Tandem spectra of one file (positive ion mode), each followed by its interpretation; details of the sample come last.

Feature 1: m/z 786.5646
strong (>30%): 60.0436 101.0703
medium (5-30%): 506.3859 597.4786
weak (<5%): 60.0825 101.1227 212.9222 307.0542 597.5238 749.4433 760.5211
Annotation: Tentative composition C43H81NO9P+. A better scan would help confirm this. Eluted at 8.2 min.

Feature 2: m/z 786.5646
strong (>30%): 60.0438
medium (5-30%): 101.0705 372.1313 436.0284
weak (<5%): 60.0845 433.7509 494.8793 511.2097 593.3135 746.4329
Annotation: Tentative composition C43H81NO9P+. A better scan would help confirm this. Eluted at 8.3 min.
Fragment ions: 372.1313 = C17H25O7P+•

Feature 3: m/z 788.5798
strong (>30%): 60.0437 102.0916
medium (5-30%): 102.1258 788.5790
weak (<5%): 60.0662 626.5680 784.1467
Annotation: By mass alone: 102.0916 C5H12NO+, 60.0437 C2H6NO+. Eluted at 8.3 min.

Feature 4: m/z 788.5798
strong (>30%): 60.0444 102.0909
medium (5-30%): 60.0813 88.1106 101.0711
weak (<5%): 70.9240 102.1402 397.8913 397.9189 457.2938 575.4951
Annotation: By mass alone: 101.0711 C4H9N2O+, 60.0813 C3H10N+, 60.0444 C2H6NO+. Eluted at 8.3 min.

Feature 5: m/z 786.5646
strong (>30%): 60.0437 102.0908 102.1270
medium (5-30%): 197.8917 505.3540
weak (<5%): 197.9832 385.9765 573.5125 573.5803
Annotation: Tentative composition C43H81NO9P+. A better scan would help confirm this. Eluted at 8.3 min.
Fragment ions: 505.3540 = C30H49O6+

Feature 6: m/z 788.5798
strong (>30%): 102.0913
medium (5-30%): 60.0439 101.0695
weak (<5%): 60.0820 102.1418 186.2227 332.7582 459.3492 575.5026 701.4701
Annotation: By mass alone: 101.0695 C4H9N2O+, 60.0439 C2H6NO+. Eluted at 8.3 min.

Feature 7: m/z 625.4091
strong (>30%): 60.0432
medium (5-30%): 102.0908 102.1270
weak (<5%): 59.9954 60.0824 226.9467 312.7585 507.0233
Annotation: By mass alone: 102.1270 C6H16N+, 60.0432 C2H6NO+. Eluted at 8.4 min.

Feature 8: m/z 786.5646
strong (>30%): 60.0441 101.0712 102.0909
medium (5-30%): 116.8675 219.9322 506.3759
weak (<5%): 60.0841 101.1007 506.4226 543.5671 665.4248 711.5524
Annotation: Tentative composition C43H81NO9P+. A better scan would help confirm this. Eluted at 8.4 min.
Fragment ions: 506.3759 = C30H53NO3P+

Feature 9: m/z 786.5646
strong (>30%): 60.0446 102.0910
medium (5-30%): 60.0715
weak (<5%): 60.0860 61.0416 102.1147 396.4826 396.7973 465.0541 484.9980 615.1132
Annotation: Tentative composition C43H81NO9P+. A better scan would help confirm this. Eluted at 8.4 min.

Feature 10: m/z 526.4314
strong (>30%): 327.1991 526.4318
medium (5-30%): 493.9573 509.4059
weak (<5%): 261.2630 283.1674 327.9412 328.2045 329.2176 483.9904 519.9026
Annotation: Ion C27H60NO8+, likely [M+NH4]+ of C27H56O8; structure open. A better scan would help confirm this. Eluted at 8.4 min.
Fragment ions: 327.1991 = C14H31O8+; 509.4059 = C27H57O8+ (NH3 lost); 526.4318 = precursor

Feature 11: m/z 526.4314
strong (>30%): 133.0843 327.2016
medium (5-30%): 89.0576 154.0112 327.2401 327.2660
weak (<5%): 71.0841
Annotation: Ion C27H60NO8+, likely [M+NH4]+ of C27H56O8; structure open. A better scan would help confirm this. Eluted at 8.4 min.
Fragment ions: 327.2016 = C14H31O8+
Chance of each structure for C27H56O8 [M+NH4]+: 0.10 CCCCCCCCCCCCCOCCOCCOCCOCCOCCOCCOCCO; 0.09 CCCCCCCCCCCC(C)OCCOCCOCCOCCOCCOCCOCCO (in silico); 0.04 CC(C)CCCCCCCCCCOCCOCCOCCOCCOCCOCCOCCO; 0.04 CCCCC(CCCC)(CCCC)OCCOCCOCCOCCOCCOCCOCCO; 0.73 other

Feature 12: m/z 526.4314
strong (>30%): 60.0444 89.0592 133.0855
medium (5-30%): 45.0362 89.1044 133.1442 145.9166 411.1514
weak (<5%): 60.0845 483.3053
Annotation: Tentative composition C27H60NO8+. A better scan would help confirm this. Eluted at 8.4 min.

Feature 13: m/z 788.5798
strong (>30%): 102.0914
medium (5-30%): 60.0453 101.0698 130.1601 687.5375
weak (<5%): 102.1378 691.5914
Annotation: By mass alone: 101.0698 C4H9N2O+, 60.0453 C2H6NO+. Eluted at 8.4 min.

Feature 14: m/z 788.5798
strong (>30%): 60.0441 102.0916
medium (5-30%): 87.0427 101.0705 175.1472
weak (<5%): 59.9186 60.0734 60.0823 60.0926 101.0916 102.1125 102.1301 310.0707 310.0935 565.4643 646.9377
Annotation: By mass alone: 102.0916 C5H12NO+, 101.0705 C4H9N2O+, 87.0427 C4H7O2+, 60.0441 C2H6NO+. Eluted at 8.4 min.

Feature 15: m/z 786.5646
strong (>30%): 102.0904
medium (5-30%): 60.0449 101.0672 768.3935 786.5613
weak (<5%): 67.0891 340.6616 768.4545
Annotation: Tentative composition C43H81NO9P+. A better scan would help confirm this. Eluted at 8.4 min.

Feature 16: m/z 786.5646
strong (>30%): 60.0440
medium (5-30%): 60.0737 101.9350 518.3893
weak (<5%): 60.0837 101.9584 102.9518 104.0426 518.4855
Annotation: Tentative composition C43H81NO9P+. A better scan would help confirm this. Eluted at 8.4 min.
Fragment ions: 518.3893 = C32H55O3P+•

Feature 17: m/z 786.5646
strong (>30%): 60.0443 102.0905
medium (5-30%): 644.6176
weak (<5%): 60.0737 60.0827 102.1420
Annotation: Tentative composition C43H81NO9P+. A better scan would help confirm this. Eluted at 8.5 min.

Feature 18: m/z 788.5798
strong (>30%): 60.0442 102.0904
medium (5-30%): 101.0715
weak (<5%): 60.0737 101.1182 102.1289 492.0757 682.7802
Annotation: By mass alone: 101.0715 C4H9N2O+, 60.0442 C2H6NO+. Eluted at 8.5 min.

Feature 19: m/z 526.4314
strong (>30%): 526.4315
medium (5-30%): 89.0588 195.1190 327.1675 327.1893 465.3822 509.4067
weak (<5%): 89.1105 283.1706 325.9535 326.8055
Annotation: The ion is C27H60NO8+. A better scan would help confirm this. Eluted at 8.5 min.

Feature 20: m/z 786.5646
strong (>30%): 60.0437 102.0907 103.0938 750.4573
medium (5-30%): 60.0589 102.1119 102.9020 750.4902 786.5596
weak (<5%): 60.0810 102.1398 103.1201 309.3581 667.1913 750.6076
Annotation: Tentative composition C43H81NO9P+. A better scan would help confirm this. Eluted at 8.5 min.

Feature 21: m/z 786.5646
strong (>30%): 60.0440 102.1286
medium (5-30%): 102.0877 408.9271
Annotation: Tentative composition C43H81NO9P+. A better scan would help confirm this. Eluted at 8.5 min.

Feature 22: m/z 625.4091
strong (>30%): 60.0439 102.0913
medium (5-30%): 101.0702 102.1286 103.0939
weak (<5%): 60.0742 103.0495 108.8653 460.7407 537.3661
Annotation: By mass alone: 102.1286 C6H16N+, 101.0702 C4H9N2O+, 60.0439 C2H6NO+. Eluted at 8.5 min.

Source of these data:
Organism or sample type: Thapsia garganica
Preparation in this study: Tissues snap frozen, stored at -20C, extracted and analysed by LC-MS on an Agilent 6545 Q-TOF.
Dataset: Thapsia Chemical Defense
Keywords: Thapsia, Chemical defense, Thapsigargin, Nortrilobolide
